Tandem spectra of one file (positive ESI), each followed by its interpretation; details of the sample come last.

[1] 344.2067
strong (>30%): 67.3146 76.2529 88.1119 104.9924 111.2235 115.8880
Best ion formula, uncertain: C17H30NO6+. This scan alone may not settle the call. Much of the strong signal is not assigned to this ion. It comes off at 28.0 min. Energy setting: 30.

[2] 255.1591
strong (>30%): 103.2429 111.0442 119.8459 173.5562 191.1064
Best ion formula, uncertain: C14H23O4+. This scan alone may not settle the call. Much of the strong signal is not assigned to this ion. The spectrum may be mixed. It comes off at 28.0 min. Energy setting: 30.

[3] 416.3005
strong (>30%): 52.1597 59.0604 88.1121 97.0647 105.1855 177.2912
Best ion formula, uncertain: C22H42NO6+. This scan alone may not settle the call. Much of the strong signal is not assigned to this ion. The spectrum may be mixed. It comes off at 28.0 min. Energy setting: 30.

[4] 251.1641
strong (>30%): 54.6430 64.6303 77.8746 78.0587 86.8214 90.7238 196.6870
Best ion formula, uncertain: C15H23O3+. This scan alone may not settle the call. Much of the strong signal is not assigned to this ion. It comes off at 28.0 min. Energy setting: 30.

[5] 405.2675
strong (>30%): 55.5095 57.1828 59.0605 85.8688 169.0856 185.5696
Best ion formula, uncertain: C20H38NO7+. The selected precursor is its M+1 isotope peak. The spectrum may be mixed. It comes off at 28.0 min. Energy setting: 30.

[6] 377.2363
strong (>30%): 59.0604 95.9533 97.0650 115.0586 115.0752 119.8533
Best ion formula, uncertain: C18H34NO7+. The selected precursor is its M+1 isotope peak. The spectrum may be mixed. It comes off at 28.0 min. Energy setting: 30.

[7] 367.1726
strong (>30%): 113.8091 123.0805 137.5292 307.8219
Ion formula C17H28NaO7+; adduct and structure open. This ion alone may not settle the call. Much of the strong signal is not assigned to this ion. The spectrum may be mixed. It comes off at 28.0 min. Energy setting: 30.

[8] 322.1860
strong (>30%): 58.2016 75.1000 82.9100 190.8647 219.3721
Best ion formula, uncertain: C14H28NO7+. This ion alone may not settle the call. Much of the strong signal is not assigned to this ion. It comes off at 28.0 min. Energy setting: 30.

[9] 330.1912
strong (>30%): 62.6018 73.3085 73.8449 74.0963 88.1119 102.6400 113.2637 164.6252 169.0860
Ion formula C16H28NO6+; adduct and structure open. Much of the strong signal is not assigned to this ion. The spectrum may be mixed. It comes off at 28.0 min. Energy setting: 30.

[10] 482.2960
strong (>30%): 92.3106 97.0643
Best ion formula, uncertain: C22H44NO10+. This ion alone may not settle the call. It comes off at 28.0 min. Energy setting: 30.
Peak formulas, by exact mass: 97.0643 C6H9O+

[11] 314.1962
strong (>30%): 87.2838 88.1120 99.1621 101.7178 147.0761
Best ion formula, uncertain: C16H28NO5+. This ion alone may not settle the call. Much of the strong signal is not assigned to this ion. It comes off at 28.0 min. Energy setting: 30.

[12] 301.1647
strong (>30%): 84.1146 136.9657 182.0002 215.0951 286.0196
Best ion formula, uncertain: C15H25O6+. This ion alone may not settle the call. Much of the strong signal is not assigned to this ion. It comes off at 28.0 min. Energy setting: 30.

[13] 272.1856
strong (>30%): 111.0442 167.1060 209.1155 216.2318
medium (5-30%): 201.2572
Best ion formula, uncertain: C14H26NO4+. The spectrum may be mixed. It comes off at 28.0 min. Energy setting: 30.
Possible structures for C14H22O4 [M+NH4]+ (probability): CCOC(=O)CC1(C)CCC2C1C(=O)OC2(C)C: 18%; not listed: 82%
Peak formulas, by exact mass: 111.0442 C6H7O2+; 167.1060 C10H15O2+

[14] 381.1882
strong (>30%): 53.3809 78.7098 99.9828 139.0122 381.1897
Best ion formula, uncertain: C18H30NaO7+. This ion alone may not settle the call. Much of the strong signal is not assigned to this ion. The spectrum may be mixed. It comes off at 28.0 min. Energy setting: 30.

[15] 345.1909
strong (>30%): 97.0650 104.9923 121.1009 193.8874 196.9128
Ion formula C17H29O7+; adduct and structure open. This ion alone may not settle the call. The spectrum may be mixed. It comes off at 28.0 min. Energy setting: 30.

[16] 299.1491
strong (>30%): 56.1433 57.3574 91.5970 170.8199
Best ion formula, uncertain: C15H23O6+. This ion alone may not settle the call. Much of the strong signal is not assigned to this ion. The spectrum may be mixed. It comes off at 28.0 min. Energy setting: 30.

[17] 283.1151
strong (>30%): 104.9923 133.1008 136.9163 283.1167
Ion formula C12H20NaO6+; adduct and structure open. This ion alone may not settle the call. Much of the strong signal is not assigned to this ion. The spectrum may be mixed. It comes off at 28.0 min. Energy setting: 30.

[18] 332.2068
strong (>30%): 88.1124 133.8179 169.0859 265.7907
Best ion formula, uncertain: C16H30NO6+. This scan alone may not settle the call. It comes off at 28.0 min. Energy setting: 30.
Peak formulas, by exact mass: 88.1124 C5H14N+; 169.0859 C9H13O3+

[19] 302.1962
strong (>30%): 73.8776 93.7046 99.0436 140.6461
Ion formula C15H28NO5+; adduct and structure open. This scan alone may not settle the call. Much of the strong signal is not assigned to this ion. It comes off at 28.0 min. Energy setting: 30.

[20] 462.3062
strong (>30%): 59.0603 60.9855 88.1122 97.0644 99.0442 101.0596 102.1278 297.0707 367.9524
Best ion formula, uncertain: C23H44NO8+. This ion alone may not settle the call. The spectrum may be mixed. It comes off at 28.0 min. Energy setting: 30.
Peak formulas, by exact mass: 88.1122 C5H14N+; 97.0644 C6H9O+; 99.0442 C5H7O2+; 101.0596 C5H9O2+; 102.1278 C6H16N+

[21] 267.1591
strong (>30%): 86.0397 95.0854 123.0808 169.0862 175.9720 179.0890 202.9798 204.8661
Best ion formula, uncertain: C15H23O4+. Much of the strong signal is not assigned to this ion. It comes off at 28.1 min. Energy setting: 30.

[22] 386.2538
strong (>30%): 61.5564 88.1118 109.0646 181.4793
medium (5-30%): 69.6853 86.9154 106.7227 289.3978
Best ion formula, uncertain: C20H36NO6+. This scan alone may not settle the call. Much of the strong signal is not assigned to this ion. The spectrum may be mixed. It comes off at 28.1 min. Energy setting: 30.

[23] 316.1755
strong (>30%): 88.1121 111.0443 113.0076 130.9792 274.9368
Best ion formula, uncertain: C15H26NO6+. This scan alone may not settle the call. The spectrum may be mixed. It comes off at 28.1 min. Energy setting: 30.
Peak formulas, by exact mass: 88.1121 C5H14N+; 111.0443 C6H7O2+; 113.0076 CH5O6+

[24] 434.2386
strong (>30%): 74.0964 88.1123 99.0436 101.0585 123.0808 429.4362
Best ion formula, uncertain: C20H36NO9+. The spectrum may be mixed. It comes off at 28.1 min. Energy setting: 30.
Peak formulas, by exact mass: 74.0964 C4H12N+; 88.1123 C5H14N+; 99.0436 C5H7O2+; 101.0585 C5H9O2+; 123.0808 C8H11O+

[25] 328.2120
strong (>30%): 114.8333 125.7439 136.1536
Best ion formula, uncertain: C17H30NO5+. This scan alone may not settle the call. Much of the strong signal is not assigned to this ion. The spectrum may be mixed. It comes off at 28.1 min. Energy setting: 30.

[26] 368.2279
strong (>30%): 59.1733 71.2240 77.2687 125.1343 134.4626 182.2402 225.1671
Ion formula C16H34NO8+; adduct and structure open. This ion alone may not settle the call. Much of the strong signal is not assigned to this ion. It comes off at 28.1 min. Energy setting: 30.

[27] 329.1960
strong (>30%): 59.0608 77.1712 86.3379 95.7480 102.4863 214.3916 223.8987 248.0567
Best ion formula, uncertain: C17H29O6+. This ion alone may not settle the call. Much of the strong signal is not assigned to this ion. The spectrum may be mixed. It comes off at 28.1 min. Energy setting: 30.

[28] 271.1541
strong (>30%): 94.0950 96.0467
Best ion formula, uncertain: C14H23O5+. This ion alone may not settle the call. Much of the strong signal is not assigned to this ion. The spectrum may be mixed. It comes off at 28.1 min. Energy setting: 30.

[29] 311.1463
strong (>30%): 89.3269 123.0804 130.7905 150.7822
Best ion formula, uncertain: C14H24NaO6+. This ion alone may not settle the call. Much of the strong signal is not assigned to this ion. The spectrum may be mixed. It comes off at 28.1 min. Energy setting: 30.

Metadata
Sample origin: Caenorhabditis elegans
Acquired on: Thermo Orbitrap ID-X Tribrid
Sample metadata: method: positive mode lipidomics, C18; material: whole worms (day 1 adults); time: day 1 adult; genotype: osm-8(dr170) ptr-23(dr180) double mutant; medium: NGM plates with OP50, 51 mM NaCl; chromatography: Reversed phase; Thermo Accucore Vanquish C18+ UHPLC (100 x 2.1mm, 1.5um)
Project: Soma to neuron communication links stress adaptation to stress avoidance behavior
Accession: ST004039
